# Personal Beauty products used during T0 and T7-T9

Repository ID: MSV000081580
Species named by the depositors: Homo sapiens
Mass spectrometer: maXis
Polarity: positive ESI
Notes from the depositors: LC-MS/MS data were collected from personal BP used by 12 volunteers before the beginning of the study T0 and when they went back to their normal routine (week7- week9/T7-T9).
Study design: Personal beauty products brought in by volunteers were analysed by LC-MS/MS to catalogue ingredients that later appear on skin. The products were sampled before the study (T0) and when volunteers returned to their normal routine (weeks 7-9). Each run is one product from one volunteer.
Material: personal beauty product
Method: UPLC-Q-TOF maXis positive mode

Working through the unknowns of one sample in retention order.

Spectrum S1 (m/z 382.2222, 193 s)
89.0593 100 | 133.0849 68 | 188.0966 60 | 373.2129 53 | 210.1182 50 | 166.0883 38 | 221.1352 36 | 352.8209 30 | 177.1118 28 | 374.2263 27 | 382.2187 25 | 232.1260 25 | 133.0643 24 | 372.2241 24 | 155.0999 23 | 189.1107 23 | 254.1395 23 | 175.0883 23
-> Tentative composition C20H32NO6+. Much of the strong signal is not assigned to this ion.

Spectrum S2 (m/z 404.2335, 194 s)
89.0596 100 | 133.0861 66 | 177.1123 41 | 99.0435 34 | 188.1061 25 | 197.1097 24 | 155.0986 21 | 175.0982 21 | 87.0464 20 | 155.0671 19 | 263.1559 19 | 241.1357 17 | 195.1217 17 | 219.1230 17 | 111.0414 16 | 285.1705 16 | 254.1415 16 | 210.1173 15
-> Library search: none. No confident formula. Small ions: 89.0596 C4H9O2+. Often a marker: 89.0596 (polyethylene glycol unit); isomers are possible.

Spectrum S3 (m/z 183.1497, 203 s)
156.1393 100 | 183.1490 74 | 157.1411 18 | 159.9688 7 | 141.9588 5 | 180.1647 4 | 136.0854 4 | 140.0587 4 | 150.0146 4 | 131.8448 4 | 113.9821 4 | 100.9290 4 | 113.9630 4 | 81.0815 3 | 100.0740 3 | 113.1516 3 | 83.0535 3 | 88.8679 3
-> Ion C10H19N2O+, likely [M+H]+ of C10H18N2O; structure open. This scan alone may not settle the call. Confidence 0.91.
Annotated peaks: 156.1393 C9H18NO+ loss of HCN | 183.1490 C10H19N2O+ (precursor)

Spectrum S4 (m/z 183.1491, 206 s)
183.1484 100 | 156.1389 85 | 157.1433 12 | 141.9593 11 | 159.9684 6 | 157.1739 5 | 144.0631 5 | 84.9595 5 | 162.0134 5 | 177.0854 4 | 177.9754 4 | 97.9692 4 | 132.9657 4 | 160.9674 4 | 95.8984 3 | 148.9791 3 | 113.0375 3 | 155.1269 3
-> Ion C10H19N2O+, likely [M+H]+ of C10H18N2O; structure open. This scan alone may not settle the call. Confidence 0.92.
Annotated peaks: 156.1389 C9H18NO+ loss of HCN | 183.1484 C10H19N2O+ (precursor)

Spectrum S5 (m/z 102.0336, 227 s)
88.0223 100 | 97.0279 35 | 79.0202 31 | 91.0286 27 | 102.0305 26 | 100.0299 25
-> Tentative composition C7H4N+. Another ion of the same compound would help confirm this. Much of the strong signal is not assigned to this ion.

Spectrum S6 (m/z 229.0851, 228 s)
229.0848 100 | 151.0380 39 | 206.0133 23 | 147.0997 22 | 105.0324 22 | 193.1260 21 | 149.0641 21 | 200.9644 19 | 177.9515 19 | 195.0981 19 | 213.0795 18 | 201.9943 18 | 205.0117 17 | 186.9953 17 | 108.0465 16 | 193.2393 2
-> Tentative composition C14H13O3+. This scan alone may not settle the call. Much of the strong signal is not assigned to this ion.

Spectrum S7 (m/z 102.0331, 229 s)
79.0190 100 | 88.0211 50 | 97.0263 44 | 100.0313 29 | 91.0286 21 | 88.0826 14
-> Tentative composition C7H4N+. Another ion of the same compound would help confirm this. Much of the strong signal is not assigned to this ion.

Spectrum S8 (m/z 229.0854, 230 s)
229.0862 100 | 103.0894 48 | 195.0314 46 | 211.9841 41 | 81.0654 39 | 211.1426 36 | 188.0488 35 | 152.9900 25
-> Tentative composition C14H13O3+. This scan alone may not settle the call. Much of the strong signal is not assigned to this ion.

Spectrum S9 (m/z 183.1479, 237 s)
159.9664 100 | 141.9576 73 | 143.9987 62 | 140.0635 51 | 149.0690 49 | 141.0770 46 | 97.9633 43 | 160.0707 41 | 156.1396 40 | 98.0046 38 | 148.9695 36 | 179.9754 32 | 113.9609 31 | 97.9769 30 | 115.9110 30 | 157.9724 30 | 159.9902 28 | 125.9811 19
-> Ion formula C10H19N2O+; adduct and structure open. This scan alone may not settle the call. Much of the strong signal is not assigned to this ion.

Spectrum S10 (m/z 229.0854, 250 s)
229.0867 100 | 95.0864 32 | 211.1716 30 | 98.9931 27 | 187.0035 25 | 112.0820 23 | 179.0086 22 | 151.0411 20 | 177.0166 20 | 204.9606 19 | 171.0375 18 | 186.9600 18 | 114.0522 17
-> Tentative composition C14H13O3+. This scan alone may not settle the call. Much of the strong signal is not assigned to this ion.

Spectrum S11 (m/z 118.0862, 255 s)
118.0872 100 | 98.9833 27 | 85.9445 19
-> Tentative composition C5H12NO2+. This scan alone may not settle the call.

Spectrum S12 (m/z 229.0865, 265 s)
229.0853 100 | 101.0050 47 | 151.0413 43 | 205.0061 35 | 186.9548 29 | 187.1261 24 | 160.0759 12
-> Ion formula C14H13O3+; adduct and structure open. This scan alone may not settle the call.

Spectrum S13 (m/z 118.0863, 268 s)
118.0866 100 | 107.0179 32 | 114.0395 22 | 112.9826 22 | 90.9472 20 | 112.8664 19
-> Tentative composition C5H12NO2+.

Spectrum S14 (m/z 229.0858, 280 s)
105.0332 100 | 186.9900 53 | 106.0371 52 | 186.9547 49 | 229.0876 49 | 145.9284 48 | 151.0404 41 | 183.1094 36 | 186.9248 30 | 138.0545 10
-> Ion C14H13O3+, likely [M+H]+ of C14H12O3; structure open.

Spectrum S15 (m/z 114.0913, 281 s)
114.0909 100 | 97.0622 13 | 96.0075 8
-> Ion formula C6H12NO+; adduct and structure open. This scan alone may not settle the call.

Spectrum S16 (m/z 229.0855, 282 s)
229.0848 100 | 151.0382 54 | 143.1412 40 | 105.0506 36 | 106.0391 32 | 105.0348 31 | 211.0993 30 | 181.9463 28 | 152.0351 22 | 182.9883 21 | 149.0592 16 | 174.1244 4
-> [M+H]+ of C14H12O3; best candidate, uncertain: oxybenzone, COc1ccc(C(=O)c2ccccc2)c(O)c1.

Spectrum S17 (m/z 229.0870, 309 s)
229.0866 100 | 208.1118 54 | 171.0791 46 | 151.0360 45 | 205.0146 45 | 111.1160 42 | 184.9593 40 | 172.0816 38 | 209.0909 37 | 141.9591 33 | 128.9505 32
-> Ion formula C14H13O3+; adduct and structure open. This scan alone may not settle the call. Much of the strong signal is not assigned to this ion.

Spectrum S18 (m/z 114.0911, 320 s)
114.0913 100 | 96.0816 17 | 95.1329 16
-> Ion C6H12NO+, likely [M+H]+ of C6H11NO; structure open. This scan alone may not settle the call. Confidence 0.70.
Annotated peaks: 96.0816 C6H10N+ loss of H2O | 114.0913 C6H12NO+ (precursor)

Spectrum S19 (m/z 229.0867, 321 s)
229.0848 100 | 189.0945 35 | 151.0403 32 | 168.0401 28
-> Tentative composition C14H13O3+. This scan alone may not settle the call.

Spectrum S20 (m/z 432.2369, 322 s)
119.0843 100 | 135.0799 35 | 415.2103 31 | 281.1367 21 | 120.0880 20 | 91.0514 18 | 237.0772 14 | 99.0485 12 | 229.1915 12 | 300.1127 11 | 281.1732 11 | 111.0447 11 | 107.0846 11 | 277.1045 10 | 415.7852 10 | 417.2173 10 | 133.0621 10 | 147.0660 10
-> Tentative composition C24H34NO6+. Confidence 0.84.
Annotated peaks: 107.0846 C8H11+ | 111.0447 C6H7O2+ | 119.0843 C9H11+ | 135.0799 C9H11O+ | 147.0660 C6H11O4+ | 237.0772 C12H13O5+ | 277.1045 C15H17O5+ | 281.1367 C15H21O5+ | 281.1732 C16H25O4+ | 415.2103 C24H31O6+ loss of NH3

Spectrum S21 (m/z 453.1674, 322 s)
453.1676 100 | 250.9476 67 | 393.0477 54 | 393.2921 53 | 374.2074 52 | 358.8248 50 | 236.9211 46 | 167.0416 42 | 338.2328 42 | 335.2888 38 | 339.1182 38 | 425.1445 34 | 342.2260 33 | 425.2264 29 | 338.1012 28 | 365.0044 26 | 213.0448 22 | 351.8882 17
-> Tentative composition C24H30KO6+. Another ion of the same compound would help confirm this. Much of the strong signal is not assigned to this ion.

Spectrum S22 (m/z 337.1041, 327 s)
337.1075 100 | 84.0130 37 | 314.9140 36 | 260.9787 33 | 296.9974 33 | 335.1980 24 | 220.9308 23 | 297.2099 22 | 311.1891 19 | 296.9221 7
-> Tentative composition C18H18NaO5+. Another ion of the same compound would help confirm this. Much of the strong signal is not assigned to this ion.

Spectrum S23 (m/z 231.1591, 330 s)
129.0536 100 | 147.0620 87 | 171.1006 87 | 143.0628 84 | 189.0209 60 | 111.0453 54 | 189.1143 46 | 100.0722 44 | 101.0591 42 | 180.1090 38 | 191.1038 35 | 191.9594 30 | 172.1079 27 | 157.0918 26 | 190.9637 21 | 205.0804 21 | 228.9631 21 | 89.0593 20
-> [M+H]+ of C12H22O4; a weak lead is Diisopropyl adipate, CC(C)OC(=O)CCCCC(=O)OC(C)C or something close to it. Much of the strong signal is not assigned to this ion.

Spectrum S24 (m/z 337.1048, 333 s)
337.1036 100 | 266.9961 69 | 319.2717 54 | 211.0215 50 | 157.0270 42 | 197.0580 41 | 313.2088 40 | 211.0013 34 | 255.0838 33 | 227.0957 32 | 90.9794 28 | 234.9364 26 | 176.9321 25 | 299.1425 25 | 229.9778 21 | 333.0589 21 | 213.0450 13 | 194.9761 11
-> Ion formula C18H18NaO5+; adduct and structure open. Another ion of the same compound would help confirm this. Much of the strong signal is not assigned to this ion.

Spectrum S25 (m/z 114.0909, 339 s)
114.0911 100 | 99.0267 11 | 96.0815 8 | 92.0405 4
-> Tentative composition C6H12NO+.
